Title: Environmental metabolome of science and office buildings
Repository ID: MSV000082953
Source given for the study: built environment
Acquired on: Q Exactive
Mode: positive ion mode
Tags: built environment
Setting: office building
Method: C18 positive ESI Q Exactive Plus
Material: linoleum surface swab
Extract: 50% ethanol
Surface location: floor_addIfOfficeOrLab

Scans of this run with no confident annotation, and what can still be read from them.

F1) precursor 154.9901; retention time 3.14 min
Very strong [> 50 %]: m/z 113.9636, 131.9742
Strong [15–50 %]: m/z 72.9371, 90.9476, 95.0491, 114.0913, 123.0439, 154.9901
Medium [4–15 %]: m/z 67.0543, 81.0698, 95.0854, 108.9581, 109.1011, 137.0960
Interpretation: Likely iron adduct ion: FeC4H7N2O+.

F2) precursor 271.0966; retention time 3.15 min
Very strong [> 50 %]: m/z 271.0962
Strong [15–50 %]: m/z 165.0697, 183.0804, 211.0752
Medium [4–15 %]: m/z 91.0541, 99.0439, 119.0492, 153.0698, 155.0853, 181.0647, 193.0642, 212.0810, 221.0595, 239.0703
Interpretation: Tentatively COc1cc(C=Cc2ccc(O)c(C=O)c2)ccc1O or a related isomer (C16H14O4, [M+H]+).
Annotated peaks: 91.0541 C7H7+ | 99.0439 C5H7O2+ | 119.0492 C8H7O+ | 153.0698 C12H9+ | 155.0853 C12H11+ | 165.0697 C13H9+ | 181.0647 C13H9O+ loss of C3H6O3 | 183.0804 C13H11O+ loss of C3H4O3 | 193.0642 C14H9O+ loss of C2H6O3 | 211.0752 C14H11O2+ loss of C2H4O2 | 221.0595 C15H9O2+ loss of CH6O2 | 239.0703 C15H11O3+ loss of CH4O | 271.0962 C16H15O4+ (precursor)
Chance of each structure for C16H14O4 [M+H]+: 12% COc1cc(C=Cc2ccc(O)c(C=O)c2)ccc1O | 5% COc1cc(C=Cc2ccc(O)cc2)cc(C=O)c1O (in silico) | 83% none of these

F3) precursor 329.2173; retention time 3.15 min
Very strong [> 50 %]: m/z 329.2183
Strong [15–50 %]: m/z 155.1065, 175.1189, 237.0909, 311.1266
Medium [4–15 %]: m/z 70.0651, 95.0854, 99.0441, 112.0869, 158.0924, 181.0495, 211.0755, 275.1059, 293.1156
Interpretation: Ion C15H29N4O4+, likely [M+H]+ of C15H28N4O4; structure open.
Annotated peaks: 70.0651 C4H8N+ | 95.0854 C7H11+ | 99.0441 C5H7O2+ | 112.0869 C5H10N3+ | 155.1065 C9H15O2+ | 158.0924 C6H12N3O2+ | 175.1189 C6H15N4O2+ | 181.0495 C9H9O4+ | 329.2183 C15H29N4O4+ (precursor)
